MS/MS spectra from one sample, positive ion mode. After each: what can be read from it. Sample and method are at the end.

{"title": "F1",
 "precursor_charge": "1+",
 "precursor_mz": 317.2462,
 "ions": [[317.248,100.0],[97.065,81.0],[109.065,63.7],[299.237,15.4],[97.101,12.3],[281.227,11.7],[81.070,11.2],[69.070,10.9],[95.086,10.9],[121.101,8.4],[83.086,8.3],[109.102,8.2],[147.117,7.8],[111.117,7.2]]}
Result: [M+H]+ of C21H32O2; best candidate, uncertain: 20-hydroxypregn-4-en-3-one, CC(O)C1CCC2C3CCC4=CC(=O)CCC4(C)C3CCC12C. Estimated probability 0.55. Eluted at 7.8 min.
Structure candidates for C21H32O2 [M+H]+, most likely first: 20-hydroxypregn-4-en-3-one, CC(O)C1CCC2C3CCC4=CC(=O)CCC4(C)C3CCC12C: 0.55; Calusterone, CC1CC2=CC(=O)CCC2(C)C2CCC3(C)C(CCC3(C)O)C12: 0.07; CC1CC2=CC(=O)CCC2(C)C2CCC3(C)C(O)CCC3C12C: 0.04; something else: 0.34
Assigned peaks: 69.070 C5H9+; 81.070 C6H9+; 83.086 C6H11+; 95.086 C7H11+; 97.065 C6H9O+; 97.101 C7H13+; 109.065 C7H9O+; 109.102 C8H13+; 111.117 C8H15+; 121.101 C9H13+ (loss of C12H20O2); 147.117 C11H15+ (loss of C10H18O2); 281.227 C21H29+ (loss of 2 H2O); 299.237 C21H31O+ (loss of H2O); 317.248 C21H33O2+ (precursor)

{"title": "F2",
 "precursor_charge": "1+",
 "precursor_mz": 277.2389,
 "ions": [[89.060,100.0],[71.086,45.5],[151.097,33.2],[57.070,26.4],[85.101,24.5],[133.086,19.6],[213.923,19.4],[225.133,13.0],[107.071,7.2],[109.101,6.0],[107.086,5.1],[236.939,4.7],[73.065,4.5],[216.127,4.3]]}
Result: Tentative composition C15H33O4+. This scan alone may not settle the call. Estimated probability 0.57. Eluted at 8.3 min.
Structure candidates for C15H32O4 [M+H]+, most likely first: 2-[2-(2-nonoxyethoxy)ethoxy]ethanol, CCCCCCCCCOCCOCCOCCO: 0.33; something else: 0.67
Assigned peaks: 57.070 C4H9+; 71.086 C5H11+; 73.065 C4H9O+; 85.101 C6H13+ (loss of C9H20O4); 107.071 C4H11O3+ (loss of C11H22O); 107.086 C8H11+ (loss of C7H22O4); 109.101 C8H13+ (loss of C7H20O4); 151.097 C6H15O4+ (loss of C9H18)

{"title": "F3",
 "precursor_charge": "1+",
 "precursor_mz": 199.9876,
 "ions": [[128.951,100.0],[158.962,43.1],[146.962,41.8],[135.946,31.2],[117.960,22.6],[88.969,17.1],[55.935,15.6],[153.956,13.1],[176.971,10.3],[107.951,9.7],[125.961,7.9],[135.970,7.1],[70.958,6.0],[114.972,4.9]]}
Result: Reads as inorganic or metal-containing ion. Estimated probability 0.80. Eluted at 7.9 min.

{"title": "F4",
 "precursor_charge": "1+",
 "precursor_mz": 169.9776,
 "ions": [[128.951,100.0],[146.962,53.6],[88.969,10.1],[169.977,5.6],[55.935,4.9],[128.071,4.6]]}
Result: Reads as inorganic or metal-containing ion. Estimated probability 0.80. Eluted at 8.1 min.

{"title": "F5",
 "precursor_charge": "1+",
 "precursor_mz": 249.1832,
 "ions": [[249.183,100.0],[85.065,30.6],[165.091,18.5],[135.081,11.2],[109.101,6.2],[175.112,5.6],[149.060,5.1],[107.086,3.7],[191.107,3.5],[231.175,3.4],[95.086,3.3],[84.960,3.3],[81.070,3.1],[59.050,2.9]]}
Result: Tentative composition C14H26NaO2+. This ion alone may not settle the call. Eluted at 7.9 min.

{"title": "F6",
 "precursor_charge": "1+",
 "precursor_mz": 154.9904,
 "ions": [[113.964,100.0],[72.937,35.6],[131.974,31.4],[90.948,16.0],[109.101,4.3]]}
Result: Reads as inorganic or metal-containing ion. Estimated probability 0.80. Eluted at 8.3 min.

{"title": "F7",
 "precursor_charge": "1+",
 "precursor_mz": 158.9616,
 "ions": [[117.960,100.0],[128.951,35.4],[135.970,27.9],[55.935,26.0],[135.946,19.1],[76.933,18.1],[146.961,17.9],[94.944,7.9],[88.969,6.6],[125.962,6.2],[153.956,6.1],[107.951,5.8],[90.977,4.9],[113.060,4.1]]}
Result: Reads as inorganic or metal-containing ion. Estimated probability 0.80. Eluted at 8.0 min.

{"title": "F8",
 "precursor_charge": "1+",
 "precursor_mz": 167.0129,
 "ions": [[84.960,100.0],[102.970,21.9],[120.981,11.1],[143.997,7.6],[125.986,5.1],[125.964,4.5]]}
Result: Reads as inorganic or metal-containing ion. Estimated probability 0.80. Eluted at 8.3 min.

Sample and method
Source: Mus musculus
MS platform: Q Exactive
Study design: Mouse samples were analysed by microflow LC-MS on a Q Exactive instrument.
Preparation in this study: Microflow LC on a Q Exactive.
Run details: method: microflow LC, Q Exactive
Title: 07192021 samples QE data
Repository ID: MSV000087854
